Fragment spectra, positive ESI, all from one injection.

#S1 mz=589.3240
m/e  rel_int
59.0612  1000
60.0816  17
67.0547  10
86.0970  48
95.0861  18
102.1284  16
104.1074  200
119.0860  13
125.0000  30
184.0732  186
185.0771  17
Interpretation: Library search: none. No formula scored well. Small ions: 104.1074 C5H14NO+, 59.0612 C2H7N2+. Retention 1.6 min.

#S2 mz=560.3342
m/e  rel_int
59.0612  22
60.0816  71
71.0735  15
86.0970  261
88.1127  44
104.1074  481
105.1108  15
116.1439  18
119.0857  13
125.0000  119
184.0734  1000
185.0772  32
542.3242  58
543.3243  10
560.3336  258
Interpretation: C28H51NO8P+; most likely C28H50NO8P as [M+H]+. No structure assigned. Confidence 0.98. Retention 0.9 min.
Fragment ions: 560.3336 = C28H51NO8P+ (precursor) | 542.3242 = C28H49NO7P+ (loss of H2O) | 125.0000 = C2H6O4P+ | 104.1074 = C5H14NO+ | 88.1127 = C5H14N+ | 86.0970 = C5H12N+ | 60.0816 = C3H10N+

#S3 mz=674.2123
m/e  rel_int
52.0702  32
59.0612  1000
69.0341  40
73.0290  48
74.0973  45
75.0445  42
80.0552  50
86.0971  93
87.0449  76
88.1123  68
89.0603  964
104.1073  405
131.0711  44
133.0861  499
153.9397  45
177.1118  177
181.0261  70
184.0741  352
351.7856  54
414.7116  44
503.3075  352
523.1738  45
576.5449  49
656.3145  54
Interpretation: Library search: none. No formula scored well. Small ions: 104.1073 C5H14NO+, 89.0603 C4H9O2+, 88.1123 C5H14N+, 87.0449 C4H7O2+, 86.0971 C5H12N+, 59.0612 C2H7N2+. Retention 1.2 min.

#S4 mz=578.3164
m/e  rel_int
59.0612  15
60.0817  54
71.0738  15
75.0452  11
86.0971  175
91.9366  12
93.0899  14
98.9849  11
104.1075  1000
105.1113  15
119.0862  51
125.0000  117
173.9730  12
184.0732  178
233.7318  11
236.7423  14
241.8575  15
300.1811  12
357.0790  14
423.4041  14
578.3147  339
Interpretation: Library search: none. No formula scored well. Small ions: 119.0862 C9H11+, 104.1075 C5H14NO+, 86.0971 C5H12N+, 60.0817 C3H10N+. Retention 1.8 min.

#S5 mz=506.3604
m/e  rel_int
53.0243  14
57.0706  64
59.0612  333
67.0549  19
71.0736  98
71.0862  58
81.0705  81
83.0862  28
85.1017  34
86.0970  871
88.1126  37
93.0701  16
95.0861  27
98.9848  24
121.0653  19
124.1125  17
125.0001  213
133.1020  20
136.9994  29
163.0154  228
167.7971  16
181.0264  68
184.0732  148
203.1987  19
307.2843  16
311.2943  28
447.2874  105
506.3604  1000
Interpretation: Tentatively the lipid LPC 18:0 (C26H54NO7P, [M+H-H2O]+). Another ion of the same compound would help confirm this. Confidence 0.52. Retention 2.2 min.
Fragment ions: 506.3604 = C26H53NO6P+ (precursor) | 447.2874 = C23H44O6P+ (loss of C3H9N) | 181.0264 = C5H10O5P+ | 163.0154 = C5H8O4P+ | 125.0001 = C2H6O4P+ | 88.1126 = C5H14N+ | 86.0970 = C5H12N+ | 81.0705 = C6H9+ | 71.0862 = C5H11+ | 57.0706 = C4H9+

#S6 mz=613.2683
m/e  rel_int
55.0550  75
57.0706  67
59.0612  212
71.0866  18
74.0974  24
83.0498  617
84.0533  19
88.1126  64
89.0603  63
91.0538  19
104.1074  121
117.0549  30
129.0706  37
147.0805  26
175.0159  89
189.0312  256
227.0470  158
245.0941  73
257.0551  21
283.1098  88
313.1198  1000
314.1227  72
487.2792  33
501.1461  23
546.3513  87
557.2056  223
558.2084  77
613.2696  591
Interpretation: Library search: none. No formula scored well. Mass differences fit C4H8 to 557.2056. Small ions: 104.1074 C5H14NO+, 89.0603 C4H9O2+, 88.1126 C5H14N+, 59.0612 C2H7N2+, 57.0706 C4H9+, 55.0550 C4H7+. Retention 2.3 min.

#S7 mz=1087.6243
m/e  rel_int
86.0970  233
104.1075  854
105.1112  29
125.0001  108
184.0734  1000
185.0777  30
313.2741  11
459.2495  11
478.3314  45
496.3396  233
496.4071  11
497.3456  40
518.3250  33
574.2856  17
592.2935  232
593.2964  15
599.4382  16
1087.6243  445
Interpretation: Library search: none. No formula scored well. Small ions: 104.1075 C5H14NO+, 86.0970 C5H12N+. Retention 1.5 min.

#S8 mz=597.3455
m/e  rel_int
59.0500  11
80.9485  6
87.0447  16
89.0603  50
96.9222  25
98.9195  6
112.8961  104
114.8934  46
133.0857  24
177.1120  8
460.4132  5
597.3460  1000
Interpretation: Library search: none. No formula scored well. Small ions: 89.0603 C4H9O2+, 87.0447 C4H7O2+, 59.0500 C3H7O+. Retention 0.7 min.

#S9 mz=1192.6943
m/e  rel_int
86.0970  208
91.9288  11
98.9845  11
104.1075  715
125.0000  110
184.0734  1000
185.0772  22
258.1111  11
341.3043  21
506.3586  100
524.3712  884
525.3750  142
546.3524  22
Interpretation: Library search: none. No formula scored well. Small ions: 104.1075 C5H14NO+, 86.0970 C5H12N+. Retention 2.2 min.

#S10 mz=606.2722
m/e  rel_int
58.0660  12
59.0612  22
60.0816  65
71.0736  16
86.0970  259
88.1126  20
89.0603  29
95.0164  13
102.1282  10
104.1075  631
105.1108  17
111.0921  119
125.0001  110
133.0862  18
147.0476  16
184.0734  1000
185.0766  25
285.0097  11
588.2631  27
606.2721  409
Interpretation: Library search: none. No formula scored well. Small ions: 111.0921 C6H11N2+, 104.1075 C5H14NO+, 86.0970 C5H12N+, 60.0816 C3H10N+. Retention 0.9 min.

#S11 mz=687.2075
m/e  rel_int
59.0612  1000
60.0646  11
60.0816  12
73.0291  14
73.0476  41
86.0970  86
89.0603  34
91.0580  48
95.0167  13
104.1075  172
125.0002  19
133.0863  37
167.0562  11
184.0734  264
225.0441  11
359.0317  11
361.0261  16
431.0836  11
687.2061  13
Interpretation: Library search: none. No formula scored well. Small ions: 104.1075 C5H14NO+, 86.0970 C5H12N+, 59.0612 C2H7N2+. Retention 1.2 min.

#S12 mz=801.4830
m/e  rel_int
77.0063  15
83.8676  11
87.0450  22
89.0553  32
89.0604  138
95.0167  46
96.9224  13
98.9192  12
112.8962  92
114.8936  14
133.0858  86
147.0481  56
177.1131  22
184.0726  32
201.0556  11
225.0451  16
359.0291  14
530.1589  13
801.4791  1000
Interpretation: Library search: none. No formula scored well. Small ions: 89.0604 C4H9O2+, 87.0450 C4H7O2+. Retention 0.8 min.

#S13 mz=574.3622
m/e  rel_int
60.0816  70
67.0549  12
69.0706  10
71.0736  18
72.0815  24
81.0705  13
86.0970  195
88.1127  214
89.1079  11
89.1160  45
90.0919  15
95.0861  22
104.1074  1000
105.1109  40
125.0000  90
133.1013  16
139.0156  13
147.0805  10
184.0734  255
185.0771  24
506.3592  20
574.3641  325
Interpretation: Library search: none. No formula scored well. Small ions: 104.1074 C5H14NO+, 88.1127 C5H14N+, 86.0970 C5H12N+, 60.0816 C3H10N+. Retention 1.5 min.

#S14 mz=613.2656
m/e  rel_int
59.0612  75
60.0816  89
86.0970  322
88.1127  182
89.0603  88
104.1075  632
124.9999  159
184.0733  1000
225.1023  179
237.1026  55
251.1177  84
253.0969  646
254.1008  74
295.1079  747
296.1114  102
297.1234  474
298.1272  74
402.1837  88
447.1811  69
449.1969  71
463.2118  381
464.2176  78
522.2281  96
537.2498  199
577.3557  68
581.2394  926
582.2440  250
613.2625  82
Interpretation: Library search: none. No formula scored well. Mass differences fit CH4O to 581.2394. Small ions: 104.1075 C5H14NO+, 89.0603 C4H9O2+, 88.1127 C5H14N+, 86.0970 C5H12N+, 60.0816 C3H10N+, 59.0612 C2H7N2+. Retention 0.9 min.

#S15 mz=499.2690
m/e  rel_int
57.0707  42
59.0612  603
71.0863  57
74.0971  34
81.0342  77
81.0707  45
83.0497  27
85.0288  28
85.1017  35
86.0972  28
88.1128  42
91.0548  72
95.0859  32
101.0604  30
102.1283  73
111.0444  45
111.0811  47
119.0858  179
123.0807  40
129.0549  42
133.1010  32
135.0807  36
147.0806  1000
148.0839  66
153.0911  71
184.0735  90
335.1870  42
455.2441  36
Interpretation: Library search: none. No formula scored well. Small ions: 119.0858 C9H11+, 102.1283 C6H16N+, 91.0548 C7H7+, 71.0863 C5H11+, 59.0612 C2H7N2+. Retention 1.2 min.

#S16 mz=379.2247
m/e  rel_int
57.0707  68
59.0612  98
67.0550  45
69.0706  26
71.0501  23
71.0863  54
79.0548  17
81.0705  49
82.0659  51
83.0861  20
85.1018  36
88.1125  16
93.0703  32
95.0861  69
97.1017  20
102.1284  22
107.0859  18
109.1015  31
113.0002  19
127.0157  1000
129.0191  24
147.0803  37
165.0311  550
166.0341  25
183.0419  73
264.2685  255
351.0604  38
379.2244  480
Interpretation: Ion formula probably C18H36O6P+. May be an in-source fragment. Confidence 0.56. Retention 1.4 min.
Fragment ions: 379.2244 = C18H36O6P+ (precursor) | 183.0419 = C5H12O5P+ (loss of C13H24O) | 165.0311 = C5H10O4P+ | 127.0157 = C2H8O4P+ | 95.0861 = C7H11+ | 81.0705 = C6H9+ | 71.0863 = C5H11+ | 67.0550 = C5H7+ | 57.0707 = C4H9+

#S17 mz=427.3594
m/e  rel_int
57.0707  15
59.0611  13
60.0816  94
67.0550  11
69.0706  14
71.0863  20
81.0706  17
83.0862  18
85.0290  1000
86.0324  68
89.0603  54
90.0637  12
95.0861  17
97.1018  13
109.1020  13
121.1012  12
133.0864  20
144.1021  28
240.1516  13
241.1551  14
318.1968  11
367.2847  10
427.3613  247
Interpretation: Ion formula probably C25H48NO4+. The selected precursor is its M+1 isotope peak. Confidence 0.66. Retention 1.6 min.

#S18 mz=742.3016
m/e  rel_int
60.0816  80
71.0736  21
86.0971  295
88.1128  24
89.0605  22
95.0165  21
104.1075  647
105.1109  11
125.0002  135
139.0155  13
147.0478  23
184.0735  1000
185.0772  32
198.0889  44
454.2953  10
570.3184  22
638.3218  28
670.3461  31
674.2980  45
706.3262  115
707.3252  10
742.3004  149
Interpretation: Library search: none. No formula scored well. Mass differences fit HCl to 706.3262. Small ions: 104.1075 C5H14NO+, 86.0971 C5H12N+, 60.0816 C3H10N+. Retention 1.0 min.

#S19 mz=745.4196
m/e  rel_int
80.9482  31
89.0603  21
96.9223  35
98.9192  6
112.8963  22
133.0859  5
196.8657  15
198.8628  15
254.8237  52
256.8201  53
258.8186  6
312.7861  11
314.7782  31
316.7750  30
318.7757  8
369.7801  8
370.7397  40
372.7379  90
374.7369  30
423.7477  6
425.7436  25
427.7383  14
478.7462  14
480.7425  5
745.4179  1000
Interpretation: Ion formula probably C32H66NaO17+. Another ion of the same compound would help confirm this. Retention 0.7 min.

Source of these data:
Organism or sample type: Homo sapiens
Preparation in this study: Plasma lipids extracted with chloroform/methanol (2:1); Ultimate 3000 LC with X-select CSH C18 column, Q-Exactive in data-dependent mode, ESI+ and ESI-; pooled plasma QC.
Material: plasma
Extract: chloroform/methanol (2:1)
Study: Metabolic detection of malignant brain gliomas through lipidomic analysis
